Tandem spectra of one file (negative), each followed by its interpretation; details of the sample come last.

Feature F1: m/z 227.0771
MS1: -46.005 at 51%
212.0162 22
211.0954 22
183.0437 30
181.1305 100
Tentative composition C7H15O8-. This ion alone may not settle the call. Some main peaks are unassigned, so the spectrum may be mixed. RT = 1303 s Collision energy 35.

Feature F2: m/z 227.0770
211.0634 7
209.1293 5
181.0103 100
Composition C7H15O8-; not identified further. A better scan would help confirm this. Some main peaks are unassigned, so the spectrum may be mixed. The spectrum may be mixed. RT = 1340 s Collision energy 35.

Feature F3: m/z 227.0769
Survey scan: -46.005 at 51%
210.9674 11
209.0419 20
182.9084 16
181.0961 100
Composition C7H15O8-; not identified further. A better scan would help confirm this. Some main peaks are unassigned, so the spectrum may be mixed. RT = 1336 s Collision energy 35.

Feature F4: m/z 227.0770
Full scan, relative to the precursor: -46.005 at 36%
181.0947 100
Composition C7H15O8-; not identified further. A better scan would help confirm this. Some main peaks are unassigned, so the spectrum may be mixed. RT = 1371 s Collision energy 35.

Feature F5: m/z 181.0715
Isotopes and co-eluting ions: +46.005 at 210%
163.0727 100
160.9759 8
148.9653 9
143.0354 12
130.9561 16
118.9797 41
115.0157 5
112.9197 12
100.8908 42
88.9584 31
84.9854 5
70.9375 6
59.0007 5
Tentative composition C6H13O6-. Some main peaks are unassigned, so the spectrum may be mixed. RT = 1346 s Collision energy 35.

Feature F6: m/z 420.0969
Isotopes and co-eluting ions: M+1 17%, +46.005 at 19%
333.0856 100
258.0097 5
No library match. Formula candidates: C18H19N3O7P- (score 0.17, explains 74%). RT = 1361 s Collision energy 35.

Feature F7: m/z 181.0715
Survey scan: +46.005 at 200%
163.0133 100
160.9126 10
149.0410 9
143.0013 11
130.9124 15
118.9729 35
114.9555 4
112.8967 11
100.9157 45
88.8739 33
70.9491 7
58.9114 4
Tentative composition C6H13O6-. Some main peaks are unassigned, so the spectrum may be mixed. RT = 1340 s Collision energy 35.

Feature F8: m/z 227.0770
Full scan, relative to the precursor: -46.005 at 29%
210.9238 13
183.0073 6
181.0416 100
Composition C7H15O8-; not identified further. This ion alone may not settle the call. Some main peaks are unassigned, so the spectrum may be mixed. RT = 1301 s Collision energy 35.

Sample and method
Listed for the study as a whole: Petroselinum crispum, blank sample
MS platform: LTQ-FT (Thermo Fisher Scientific)
Run details: cultivar: Paramount; treatment: cultivation shelf grown; tissue: root; organism: Petroselinum crispum
Title: LC-MS analysis of parsley
